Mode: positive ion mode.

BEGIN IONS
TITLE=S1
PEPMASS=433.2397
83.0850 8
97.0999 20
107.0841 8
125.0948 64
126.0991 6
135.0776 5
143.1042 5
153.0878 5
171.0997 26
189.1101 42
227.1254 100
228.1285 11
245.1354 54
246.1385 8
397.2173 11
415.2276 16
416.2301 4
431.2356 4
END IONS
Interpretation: Best ion formula, uncertain: C21H37O9+. A better scan would help confirm this. Much of the strong signal is not assigned to this ion. Retention time: 294 s.

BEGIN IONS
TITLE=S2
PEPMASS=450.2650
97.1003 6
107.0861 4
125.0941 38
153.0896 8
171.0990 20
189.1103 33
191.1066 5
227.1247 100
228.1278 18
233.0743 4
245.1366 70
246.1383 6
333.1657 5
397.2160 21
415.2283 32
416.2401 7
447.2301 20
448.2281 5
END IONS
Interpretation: The ion is C21H40NO9+. A better scan would help confirm this. Much of the strong signal is not assigned to this ion. Retention time: 294 s.

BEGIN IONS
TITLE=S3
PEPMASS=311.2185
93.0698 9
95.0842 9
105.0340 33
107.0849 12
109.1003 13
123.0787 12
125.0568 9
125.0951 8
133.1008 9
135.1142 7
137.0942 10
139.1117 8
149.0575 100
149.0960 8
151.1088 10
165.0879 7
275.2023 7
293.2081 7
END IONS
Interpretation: The ion is C18H31O4+. A better scan would help confirm this. Much of the strong signal is not assigned to this ion. Retention time: 297 s.

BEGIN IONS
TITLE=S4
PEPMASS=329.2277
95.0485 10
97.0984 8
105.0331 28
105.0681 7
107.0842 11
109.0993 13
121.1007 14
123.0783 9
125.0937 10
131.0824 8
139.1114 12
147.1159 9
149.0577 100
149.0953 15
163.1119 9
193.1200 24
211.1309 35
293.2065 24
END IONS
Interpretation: Precursor loses 2 H2O to 293.2065. Retention time: 298 s.

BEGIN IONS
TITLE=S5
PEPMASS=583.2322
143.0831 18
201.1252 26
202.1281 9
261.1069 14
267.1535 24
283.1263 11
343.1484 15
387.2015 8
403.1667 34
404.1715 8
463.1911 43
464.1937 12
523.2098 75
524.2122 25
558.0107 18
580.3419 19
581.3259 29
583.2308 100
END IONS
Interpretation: Best ion formula, uncertain: C26H40NaO13+. Retention time: 303 s.

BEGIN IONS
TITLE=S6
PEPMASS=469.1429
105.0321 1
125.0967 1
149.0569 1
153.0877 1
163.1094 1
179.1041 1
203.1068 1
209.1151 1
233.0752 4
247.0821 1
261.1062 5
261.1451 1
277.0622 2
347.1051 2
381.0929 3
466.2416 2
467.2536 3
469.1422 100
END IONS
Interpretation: Best ion formula, uncertain: C23H26NaO9+. A better scan would help confirm this. Retention time: 309 s.

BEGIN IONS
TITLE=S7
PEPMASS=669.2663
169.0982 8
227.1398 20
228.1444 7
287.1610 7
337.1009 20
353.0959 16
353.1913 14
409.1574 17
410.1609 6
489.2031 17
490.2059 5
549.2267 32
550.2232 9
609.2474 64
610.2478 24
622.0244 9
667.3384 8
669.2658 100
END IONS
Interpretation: Best ion formula, uncertain: C30H46NaO15+. A better scan would help confirm this. Retention time: 317 s.
Fragment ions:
227.1398: C14H20NaO+
287.1610: C16H24NaO3+
409.1574: C13H29O14+
489.2031: C22H33O12+
549.2267: C26H38NaO11+
609.2474: C28H42NaO13+ (C2H4O2 lost)

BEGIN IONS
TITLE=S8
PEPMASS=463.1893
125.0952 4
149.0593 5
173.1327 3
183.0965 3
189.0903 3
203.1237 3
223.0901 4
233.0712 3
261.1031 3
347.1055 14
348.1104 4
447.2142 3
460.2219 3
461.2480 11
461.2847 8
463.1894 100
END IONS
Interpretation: Best ion formula, uncertain: C22H32NaO9+. A better scan would help confirm this. Retention time: 321 s.

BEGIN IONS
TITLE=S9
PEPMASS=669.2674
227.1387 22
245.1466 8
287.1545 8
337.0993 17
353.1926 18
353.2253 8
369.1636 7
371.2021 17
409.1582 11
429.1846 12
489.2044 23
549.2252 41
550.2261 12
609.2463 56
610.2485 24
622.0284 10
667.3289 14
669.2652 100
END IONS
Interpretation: Precursor loses C2H4O2 to 609.2463, C6H12O6 to 489.2044. Retention time: 324 s.

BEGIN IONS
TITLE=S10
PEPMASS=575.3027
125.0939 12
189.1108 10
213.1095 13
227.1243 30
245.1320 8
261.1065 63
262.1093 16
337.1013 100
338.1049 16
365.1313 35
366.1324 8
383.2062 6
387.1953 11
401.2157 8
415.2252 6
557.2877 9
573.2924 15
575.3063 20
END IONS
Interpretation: Best ion formula, uncertain: C28H47O12+. A better scan would help confirm this. Much of the strong signal is not assigned to this ion. Retention time: 329 s.

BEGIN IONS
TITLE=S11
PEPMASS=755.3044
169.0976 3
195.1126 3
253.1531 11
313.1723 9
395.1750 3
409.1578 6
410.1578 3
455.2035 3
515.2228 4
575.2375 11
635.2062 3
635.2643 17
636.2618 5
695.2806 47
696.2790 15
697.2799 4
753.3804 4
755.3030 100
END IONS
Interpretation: Precursor loses C2H4O2 to 695.2806, C6H12O6 to 575.2375. Retention time: 332 s.

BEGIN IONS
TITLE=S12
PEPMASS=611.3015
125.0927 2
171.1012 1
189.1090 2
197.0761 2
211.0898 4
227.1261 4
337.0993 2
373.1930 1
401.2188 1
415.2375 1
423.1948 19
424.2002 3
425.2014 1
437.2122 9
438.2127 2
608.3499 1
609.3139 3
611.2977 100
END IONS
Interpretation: Best ion formula, uncertain: C29H48NaO12+. Retention time: 337 s.
Fragment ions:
125.0927: C6H14NaO+
415.2375: C21H35O8+
423.1948: C20H32NaO8+
437.2122: C21H34NaO8+
611.2977: C29H48NaO12+ (precursor)

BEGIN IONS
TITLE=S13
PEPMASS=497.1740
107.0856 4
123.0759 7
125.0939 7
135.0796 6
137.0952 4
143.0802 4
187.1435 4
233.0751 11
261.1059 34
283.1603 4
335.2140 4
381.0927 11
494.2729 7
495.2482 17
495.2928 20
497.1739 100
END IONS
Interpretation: Best ion formula, uncertain: C25H30NaO9+. A better scan would help confirm this. Retention time: 337 s.

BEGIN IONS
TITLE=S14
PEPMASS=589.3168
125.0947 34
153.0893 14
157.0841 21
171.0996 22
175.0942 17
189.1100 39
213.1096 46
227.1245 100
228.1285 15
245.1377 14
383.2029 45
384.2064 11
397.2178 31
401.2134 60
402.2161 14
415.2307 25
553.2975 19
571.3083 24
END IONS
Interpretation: Best ion formula, uncertain: C29H49O12+. Another ion of the same compound would help confirm this. Much of the strong signal is not assigned to this ion. Retention time: 338 s.

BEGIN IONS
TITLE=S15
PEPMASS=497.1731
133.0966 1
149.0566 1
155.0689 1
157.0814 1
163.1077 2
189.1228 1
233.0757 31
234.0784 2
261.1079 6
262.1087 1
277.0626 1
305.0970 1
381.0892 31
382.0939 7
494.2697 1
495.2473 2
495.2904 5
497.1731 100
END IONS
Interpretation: Best ion formula, uncertain: C25H30NaO9+. A better scan would help confirm this. Retention time: 340 s.

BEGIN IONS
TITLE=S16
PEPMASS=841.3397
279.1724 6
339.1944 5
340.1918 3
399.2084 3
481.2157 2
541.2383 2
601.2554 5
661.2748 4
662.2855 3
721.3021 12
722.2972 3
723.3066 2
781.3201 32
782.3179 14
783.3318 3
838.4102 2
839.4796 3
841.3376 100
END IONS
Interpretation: Precursor loses C2H4O2 to 781.3201, C6H12O6 to 661.2748. Retention time: 340 s.

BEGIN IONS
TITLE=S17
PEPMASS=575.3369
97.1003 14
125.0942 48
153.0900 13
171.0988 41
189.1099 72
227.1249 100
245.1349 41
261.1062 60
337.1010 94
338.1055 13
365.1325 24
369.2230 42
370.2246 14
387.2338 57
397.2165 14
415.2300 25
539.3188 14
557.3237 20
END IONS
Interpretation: Best ion formula, uncertain: C29H51O11+. Much of the strong signal is not assigned to this ion. Retention time: 345 s.

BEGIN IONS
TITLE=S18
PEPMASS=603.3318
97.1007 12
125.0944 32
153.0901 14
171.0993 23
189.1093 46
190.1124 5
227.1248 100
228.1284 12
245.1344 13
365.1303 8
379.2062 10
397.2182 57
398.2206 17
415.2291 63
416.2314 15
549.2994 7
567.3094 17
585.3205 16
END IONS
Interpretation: Best ion formula, uncertain: C30H51O12+. Another ion of the same compound would help confirm this. Much of the strong signal is not assigned to this ion. Retention time: 349 s.

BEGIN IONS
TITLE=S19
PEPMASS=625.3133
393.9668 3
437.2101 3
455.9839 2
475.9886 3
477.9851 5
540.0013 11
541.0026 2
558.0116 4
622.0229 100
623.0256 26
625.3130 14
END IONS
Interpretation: Best ion formula, uncertain: C30H50NaO12+. A better scan would help confirm this. Much of the strong signal is not assigned to this ion. Retention time: 350 s.

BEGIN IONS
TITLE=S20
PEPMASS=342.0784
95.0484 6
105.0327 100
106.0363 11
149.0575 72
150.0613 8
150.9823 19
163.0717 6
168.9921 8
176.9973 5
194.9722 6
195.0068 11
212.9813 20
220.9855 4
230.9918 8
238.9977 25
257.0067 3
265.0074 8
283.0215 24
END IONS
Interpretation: Tentative formulas, best first: C10H20N3O6S2+, score 0.10. Retention time: 359 s.

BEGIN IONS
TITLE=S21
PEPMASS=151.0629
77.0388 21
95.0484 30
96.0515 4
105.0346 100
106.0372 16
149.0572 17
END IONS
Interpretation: The ion is C6H7N4O+. A better scan would help confirm this. Much of the strong signal is not assigned to this ion. Retention time: 361 s.

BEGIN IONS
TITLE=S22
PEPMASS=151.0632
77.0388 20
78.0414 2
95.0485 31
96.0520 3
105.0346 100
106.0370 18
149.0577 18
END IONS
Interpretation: Best ion formula, uncertain: C6H7N4O+. A better scan would help confirm this. Much of the strong signal is not assigned to this ion. Retention time: 363 s.

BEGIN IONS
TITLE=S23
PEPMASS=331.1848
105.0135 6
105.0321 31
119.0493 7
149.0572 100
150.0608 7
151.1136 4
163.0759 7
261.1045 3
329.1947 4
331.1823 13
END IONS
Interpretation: [M+Na]+ of C18H28O4; best candidate, uncertain: 2-(2-heptoxyethoxy)ethyl benzoate, CCCCCCCOCCOCCOC(=O)c1ccccc1. A better scan would help confirm this. Retention time: 385 s.
Fragment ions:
119.0493: C8H7O+
149.0572: C7H10NaO2+
163.0759: C10H11O2+
Ranked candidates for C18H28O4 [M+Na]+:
2-(2-heptoxyethoxy)ethyl benzoate, CCCCCCCOCCOCCOC(=O)c1ccccc1, p=52%
other, p=48%

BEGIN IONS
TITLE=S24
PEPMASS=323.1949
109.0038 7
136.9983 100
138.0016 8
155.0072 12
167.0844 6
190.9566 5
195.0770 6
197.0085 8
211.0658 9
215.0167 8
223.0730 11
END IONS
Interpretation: Best ion formula, uncertain: C15H32O5P+. A better scan would help confirm this. Retention time: 388 s.
Fragment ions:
109.0038: C2H6O3P+
136.9983: C3H6O4P+
195.0770: C7H16O4P+
223.0730: C8H16O5P+
Ranked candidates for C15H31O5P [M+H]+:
butyl 3-dibutoxyphosphorylpropanoate, CCCCOC(=O)CCP(=O)(OCCCC)OCCCC, p=19%
butyl 2-dibutoxyphosphorylpropanoate, CCCCOC(=O)C(C)P(=O)(OCCCC)OCCCC, p=4%
other, p=77%

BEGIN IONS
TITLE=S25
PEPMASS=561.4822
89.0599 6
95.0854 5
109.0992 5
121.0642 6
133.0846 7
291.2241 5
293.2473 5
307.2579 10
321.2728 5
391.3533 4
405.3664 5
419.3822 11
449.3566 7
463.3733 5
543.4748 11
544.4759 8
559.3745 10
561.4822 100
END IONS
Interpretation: The ion is C36H65O4+. A better scan would help confirm this. Retention time: 411 s.

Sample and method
Sample origin: Homo sapiens
Mass spectrometer: maXis
Preparation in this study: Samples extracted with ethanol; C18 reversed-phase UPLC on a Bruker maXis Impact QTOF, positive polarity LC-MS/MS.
Material: skin swab
Method: C18 RP-UPLC maXis Impact positive mode
Clinical group: healthy late preterm infant
